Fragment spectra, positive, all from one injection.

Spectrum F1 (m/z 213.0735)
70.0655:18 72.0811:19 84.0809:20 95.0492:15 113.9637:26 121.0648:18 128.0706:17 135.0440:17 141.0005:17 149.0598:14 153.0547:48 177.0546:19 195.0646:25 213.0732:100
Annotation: Fragments with one fitting formula: 70.0655 C4H8N+. Commonly read as 70.0655 (proline immonium), though other structures fit. RT 0.7 min.

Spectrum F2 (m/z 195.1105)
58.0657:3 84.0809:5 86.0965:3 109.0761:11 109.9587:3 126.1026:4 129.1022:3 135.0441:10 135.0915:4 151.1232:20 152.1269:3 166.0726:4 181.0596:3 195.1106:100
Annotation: The ion is C8H16N2NaO2+. Another ion of the same compound would help confirm this. RT 0.5 min.

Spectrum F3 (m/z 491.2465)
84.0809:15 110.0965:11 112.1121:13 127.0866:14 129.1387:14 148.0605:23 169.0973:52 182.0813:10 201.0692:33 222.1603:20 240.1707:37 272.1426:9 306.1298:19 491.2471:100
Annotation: Fragments with one fitting formula: 129.1387 C7H17N2+, 112.1121 C7H14N+, 110.0965 C7H12N+, 84.0809 C5H10N+. Commonly read as 84.0809 (lysine or pipecolate immonium), though other structures fit. RT 0.4 min.

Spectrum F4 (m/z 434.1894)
70.0655:6[C4H8N+] 72.0811:16[C4H10N+] 127.0866:12[C6H11N2O+] 169.0973:35[C8H13N2O2+] 183.1130:4[C9H15N2O2+] 201.0692:21 235.0570:4 240.1707:5[C12H22N3O2+] 257.1970:4[C12H25N4O2+] 306.1298:5[C12H24N3O2S2+] 323.1568:11[C12H27N4O2S2+] 392.1788:4[C15H30N5O3S2+] 416.1783:6[C17H30N5O3S2+] 434.1893:100[C17H32N5O4S2+ precursor]
Annotation: Ion C17H32N5O4S2+, likely [M+H]+ of C17H31N5O4S2; structure open. Class: Carboxylic acids and derivatives. Estimated probability 0.87. RT 0.4 min.

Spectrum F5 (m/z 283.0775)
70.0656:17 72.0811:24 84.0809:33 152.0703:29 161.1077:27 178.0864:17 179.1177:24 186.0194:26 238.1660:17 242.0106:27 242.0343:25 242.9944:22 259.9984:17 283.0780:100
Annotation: Fragments with one fitting formula: 72.0811 C4H10N+, 70.0656 C4H8N+. Commonly read as 70.0656 (proline immonium), though other structures fit. RT 0.8 min.

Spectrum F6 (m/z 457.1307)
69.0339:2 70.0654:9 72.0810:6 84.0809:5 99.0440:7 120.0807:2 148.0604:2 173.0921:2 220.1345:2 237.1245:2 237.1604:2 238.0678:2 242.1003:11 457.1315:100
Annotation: Fragments with one fitting formula: 120.0807 C8H10N+, 84.0809 C5H10N+, 72.0810 C4H10N+, 70.0654 C4H8N+, 69.0339 C4H5O+. Commonly read as 120.0807 (phenylalanine immonium), 84.0809 (lysine or pipecolate immonium), 70.0654 (proline immonium), though other structures fit. RT 0.6 min.

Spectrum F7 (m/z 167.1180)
84.9598:4 95.0604:18[C5H7N2+] 107.0492:5[C7H7O+] 112.0870:7 123.0917:30[C7H11N2+] 124.0486:2 124.0952:2 132.0443:1 139.0614:2 148.0390:2 150.0551:3 150.1026:5 159.0717:6 167.1180:100[C9H15N2O+ precursor]
Annotation: Ion C9H15N2O+, likely [M+H]+ of C9H14N2O; structure open. Estimated probability 0.75. RT 0.4 min.
Chance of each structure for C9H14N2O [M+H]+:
- 3-Isobutyl-2-methoxypyrazine, COc1nccnc1CC(C)C: 15%
- none of these: 85%

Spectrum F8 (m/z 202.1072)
72.0811:7[C4H10N+] 86.0965:67[C5H12N+] 116.0342:5[C4H6NO3+] 124.0757:4[C7H10NO+] 129.1386:5 132.1019:100[C6H14NO2+] 142.0863:8[C7H12NO2+] 155.0703:8[C8H11O3+] 156.1386:3 157.0760:10 157.1336:19 158.0812:5[C7H12NO3+] 184.0969:7[C9H14NO3+] 202.1074:18[C9H16NO4+ precursor]
Annotation: Ion C9H16NO4+, likely [M+H]+ of C9H15NO4; structure open. Estimated probability 0.74. RT 0.6 min.

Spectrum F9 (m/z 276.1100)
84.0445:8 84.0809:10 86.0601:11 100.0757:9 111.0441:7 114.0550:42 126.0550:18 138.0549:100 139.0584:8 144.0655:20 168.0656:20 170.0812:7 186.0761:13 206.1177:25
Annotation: Fragments with one fitting formula: 144.0655 C6H10NO3+, 114.0550 C5H8NO2+, 86.0601 C4H8NO+, 84.0809 C5H10N+, 84.0445 C4H6NO+. RT 0.5 min.

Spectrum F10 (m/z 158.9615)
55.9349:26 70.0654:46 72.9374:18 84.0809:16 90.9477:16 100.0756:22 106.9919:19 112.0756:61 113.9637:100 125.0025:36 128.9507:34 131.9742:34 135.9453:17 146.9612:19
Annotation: Likely iron adduct ion: FeC3H5NO3+. A better scan would help confirm this. Estimated probability 0.95. RT 0.7 min.

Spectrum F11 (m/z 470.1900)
69.0339:74[C4H5O+] 81.0337:34[C5H5O+] 83.0493:29[C5H7O+] 85.0286:45[C4H5O2+] 97.0285:43[C5H5O2+] 109.0283:25[C6H5O2+] 111.0441:57[C6H7O2+] 127.0391:50[C6H7O3+] 129.0547:100[C6H9O3+] 147.0653:37[C6H11O4+] 165.0760:84[C6H13O5+] 175.0602:27[C7H11O5+] 183.0862:28[C6H15O6+] 195.1105:79
Annotation: Ion formula probably C18H32NO13+. Another ion of the same compound would help confirm this. Estimated probability 0.51. RT 0.5 min.

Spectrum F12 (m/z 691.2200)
85.0286:39[C4H5O2+] 183.0864:20[C6H15O6+] 184.0581:23 187.0447:14[C4H11O8+] 223.0665:20 265.0823:56[C15H14NaO3+] 266.0833:21 346.1113:49 347.1084:16 367.1097:100 368.1107:24 529.1628:16 545.1389:20 691.2222:27[C31H40NaO16+ precursor]
Annotation: Ion formula probably C31H40NaO16+. Estimated probability 0.81. RT 0.3 min.

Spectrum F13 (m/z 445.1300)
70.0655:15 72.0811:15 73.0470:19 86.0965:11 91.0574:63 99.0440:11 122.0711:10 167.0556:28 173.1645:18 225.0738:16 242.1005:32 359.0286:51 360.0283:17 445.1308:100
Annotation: Likely metal adduct ion. Estimated probability 0.96. RT 0.6 min.

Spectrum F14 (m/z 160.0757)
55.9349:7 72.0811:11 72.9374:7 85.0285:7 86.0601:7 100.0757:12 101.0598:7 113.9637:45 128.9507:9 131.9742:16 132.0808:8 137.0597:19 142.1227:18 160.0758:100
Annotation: Ion formula probably C10H10NO+. RT 0.5 min.

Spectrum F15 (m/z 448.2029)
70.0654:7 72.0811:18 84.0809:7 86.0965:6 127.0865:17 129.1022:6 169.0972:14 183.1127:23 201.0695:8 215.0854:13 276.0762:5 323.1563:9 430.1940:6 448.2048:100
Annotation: Ranked ion formulas (unconfirmed): C26H27FN3O3+ (score 0.24, explains 96%); C29H26N3O2+ (score 0.16, explains 92%). Precursor loses H2O to 430.1940. Fragments with one fitting formula: 86.0965 C5H12N+, 84.0809 C5H10N+, 72.0811 C4H10N+, 70.0654 C4H8N+. Commonly read as 86.0965 (leucine or isoleucine immonium), 84.0809 (lysine or pipecolate immonium), 70.0654 (proline immonium), though other structures fit. RT 0.6 min.

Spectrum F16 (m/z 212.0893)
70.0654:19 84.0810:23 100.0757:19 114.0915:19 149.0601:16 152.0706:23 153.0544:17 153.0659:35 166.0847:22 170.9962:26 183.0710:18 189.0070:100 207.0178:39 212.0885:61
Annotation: The ion is C8H15NNaO4+. Another ion of the same compound would help confirm this. RT 0.5 min.

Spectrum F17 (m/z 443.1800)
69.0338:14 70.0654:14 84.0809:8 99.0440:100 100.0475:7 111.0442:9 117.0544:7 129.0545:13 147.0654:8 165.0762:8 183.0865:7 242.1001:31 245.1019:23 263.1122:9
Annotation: Fragments with one fitting formula: 117.0544 C5H9O3+, 84.0809 C5H10N+, 70.0654 C4H8N+. RT 0.6 min.

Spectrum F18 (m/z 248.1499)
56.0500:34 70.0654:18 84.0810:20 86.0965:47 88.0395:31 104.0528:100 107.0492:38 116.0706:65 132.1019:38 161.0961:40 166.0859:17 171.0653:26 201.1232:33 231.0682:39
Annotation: Precursor loses C6H10O5 to 86.0965. Fragments with one fitting formula: 116.0706 C5H10NO2+, 88.0395 C3H6NO2+, 86.0965 C5H12N+, 84.0810 C5H10N+, 70.0654 C4H8N+, 56.0500 C3H6N+. Commonly read as 86.0965 (leucine or isoleucine immonium), 84.0810 (lysine or pipecolate immonium), 70.0654 (proline immonium), though other structures fit. RT 0.7 min.

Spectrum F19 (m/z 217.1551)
70.0655:96[C4H8N+] 72.0811:37[C4H10N+] 84.0809:37[C5H10N+] 112.0757:100[C6H10NO+] 129.1022:14[C6H13N2O+] 130.0863:47[C6H12NO2+] 140.1070:54[C8H14NO+] 144.1019:15[C7H14NO2+] 154.1227:20[C9H16NO+] 157.1337:17[C8H17N2O+] 172.0969:21[C8H14NO3+] 200.0918:12 200.1281:29[C10H18NO3+] 217.1551:88[C10H21N2O3+ precursor]
Annotation: [M+H]+ of C10H20N2O3; a weak lead is Ornithine-C5:0, CCCCC(=O)NC(CCCN)C(=O)O or something close to it. Class: Carboxylic acids and derivatives. Estimated probability 0.57. RT 0.4 min.
Chance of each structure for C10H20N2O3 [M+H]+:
- Lys-C4:0, CCCC(=O)NC(CCCCN)C(=O)O: 6%
- Ornithine-C5:0, CCCCC(=O)NC(CCCN)C(=O)O: 6%
- none of these: 88%

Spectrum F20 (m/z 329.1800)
70.0654:15[C4H8N+] 72.0811:39[C4H10N+] 84.0808:4[C5H10N+] 87.0553:4[C3H7N2O+] 116.0706:42[C5H10NO2+] 127.0866:16[C6H11N2O+] 141.1022:19[C7H13N2O+] 169.0971:19[C8H13N2O2+] 185.0924:4 186.1237:100[C8H16N3O2+] 187.1274:9 197.0920:10[C9H13N2O3+] 214.1186:27[C9H16N3O3+] 215.1398:3
Annotation: [M+H]+ of C14H24N4O5; a weak lead is Asn-Val-Pro, CC(C)C(NC(=O)C(N)CC(N)=O)C(=O)N1CCCC1C(=O)O or something close to it. Class: Carboxylic acids and derivatives. Estimated probability 0.60. RT 0.6 min.
Chance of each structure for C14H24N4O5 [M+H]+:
- Asn-Val-Pro, CC(C)C(NC(=O)C(N)CC(N)=O)C(=O)N1CCCC1C(=O)O: 60%
- none of these: 40%

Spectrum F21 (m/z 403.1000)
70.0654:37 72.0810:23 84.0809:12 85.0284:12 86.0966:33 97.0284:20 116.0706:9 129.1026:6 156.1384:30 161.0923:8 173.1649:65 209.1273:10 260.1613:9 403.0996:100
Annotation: Fragments with one fitting formula: 116.0706 C5H10NO2+, 86.0966 C5H12N+, 85.0284 C4H5O2+, 84.0809 C5H10N+, 72.0810 C4H10N+, 70.0654 C4H8N+. Commonly read as 86.0966 (leucine or isoleucine immonium), 84.0809 (lysine or pipecolate immonium), 70.0654 (proline immonium), though other structures fit. RT 0.7 min.

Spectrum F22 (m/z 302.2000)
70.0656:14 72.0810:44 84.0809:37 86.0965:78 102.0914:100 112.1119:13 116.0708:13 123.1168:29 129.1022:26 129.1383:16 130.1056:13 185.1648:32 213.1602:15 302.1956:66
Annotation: Fragments with one fitting formula: 129.1383 C7H17N2+, 123.1168 C9H15+, 112.1119 C7H14N+, 86.0965 C5H12N+, 84.0809 C5H10N+, 72.0810 C4H10N+, 70.0656 C4H8N+. Commonly read as 86.0965 (leucine or isoleucine immonium), 84.0809 (lysine or pipecolate immonium), though other structures fit. RT 0.7 min.

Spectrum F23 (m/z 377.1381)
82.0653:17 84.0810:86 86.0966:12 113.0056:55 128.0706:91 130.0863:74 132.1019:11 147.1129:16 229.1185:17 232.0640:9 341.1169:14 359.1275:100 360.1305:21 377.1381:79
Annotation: Ranked ion formulas (unconfirmed): C15H25N2O7S+ (score 0.47, explains 95%). Precursor loses H2O to 359.1275, 2 H2O to 341.1169. Fragments with one fitting formula: 86.0966 C5H12N+, 84.0810 C5H10N+, 82.0653 C5H8N+. Commonly read as 84.0810 (lysine or pipecolate immonium), though other structures fit. RT 0.4 min.

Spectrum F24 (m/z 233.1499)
56.0500:8[C3H6N+] 74.0603:100[C3H8NO+] 86.0965:16[C5H12N+] 118.0862:5[C5H12NO2+] 119.0897:4 125.0232:4[C6H5O3+] 132.1019:26[C6H14NO2+] 155.0704:5[C8H11O3+] 170.0809:4[C8H12NO3+] 187.1441:18[C9H19N2O2+] 198.0760:20 215.1390:6[C10H19N2O3+] 216.0875:5 233.1498:15[C10H21N2O4+ precursor]
Annotation: Ion C10H21N2O4+, likely [M+H]+ of C10H20N2O4; structure open. Class: Carboxylic acids and derivatives. Estimated probability 0.95. RT 0.6 min.
Chance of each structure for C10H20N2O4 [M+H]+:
- Threonylleucine, CC(C)CC(NC(=O)C(N)C(C)O)C(=O)O: 30%
- Thr-Ile, CCC(C)C(NC(=O)C(N)C(C)O)C(=O)O: 10%
- none of these: 60%

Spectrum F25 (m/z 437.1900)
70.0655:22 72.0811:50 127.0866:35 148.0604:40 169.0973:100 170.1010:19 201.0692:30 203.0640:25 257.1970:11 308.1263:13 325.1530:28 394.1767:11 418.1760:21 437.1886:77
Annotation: Fragments with one fitting formula: 72.0811 C4H10N+, 70.0655 C4H8N+. Commonly read as 70.0655 (proline immonium), though other structures fit. RT 0.4 min.

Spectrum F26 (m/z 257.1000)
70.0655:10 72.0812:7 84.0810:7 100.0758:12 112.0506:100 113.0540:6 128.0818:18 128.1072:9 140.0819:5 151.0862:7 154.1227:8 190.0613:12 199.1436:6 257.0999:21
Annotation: Fragments with one fitting formula: 84.0810 C5H10N+, 72.0812 C4H10N+, 70.0655 C4H8N+. RT 0.8 min.

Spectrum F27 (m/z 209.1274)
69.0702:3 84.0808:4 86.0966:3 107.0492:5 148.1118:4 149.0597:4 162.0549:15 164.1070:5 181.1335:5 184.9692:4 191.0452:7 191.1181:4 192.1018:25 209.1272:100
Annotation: Ion formula probably C9H18N2NaO2+. Another ion of the same compound would help confirm this. RT 0.7 min.

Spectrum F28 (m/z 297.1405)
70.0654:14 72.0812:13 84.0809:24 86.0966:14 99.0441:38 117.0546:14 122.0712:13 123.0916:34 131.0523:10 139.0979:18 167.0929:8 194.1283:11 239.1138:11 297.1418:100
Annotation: Fragments with one fitting formula: 123.0916 C7H11N2+, 117.0546 C5H9O3+, 86.0966 C5H12N+, 84.0809 C5H10N+, 72.0812 C4H10N+, 70.0654 C4H8N+. Commonly read as 86.0966 (leucine or isoleucine immonium), 84.0809 (lysine or pipecolate immonium), 70.0654 (proline immonium), though other structures fit. RT 0.6 min.

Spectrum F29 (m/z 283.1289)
70.0655:9[C4H8N+] 74.0604:21[C3H8NO+] 84.0810:14[C5H10N+] 123.0916:13[C7H11N2+] 136.0617:100 136.0756:23[C8H10NO+] 137.0460:17[C7H7NO2+•] 150.0777:27[C8H10N2O+•] 151.0616:54 180.0657:18[C9H10NO3+] 182.0812:13[C9H12NO3+] 237.1228:7[C12H17N2O3+] 239.1398:14[C12H19N2O3+] 283.1280:69[C13H19N2O5+ precursor]
Annotation: Ion C13H19N2O5+, likely [M+H]+ of C13H18N2O5; structure open. Estimated probability 0.79. RT 0.5 min.
Chance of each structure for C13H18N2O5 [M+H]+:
- Thr-Tyr, CC(O)C(N)C(=O)NC(Cc1ccc(O)cc1)C(=O)O: 10%
- tyrosylthreonine, CC(O)C(NC(=O)C(N)Cc1ccc(O)cc1)C(=O)O: 4%
- none of these: 86%

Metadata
Source: Rattus norvegicus
MS platform: Q Exactive
Material: feces
Dataset: ONR RatStudy
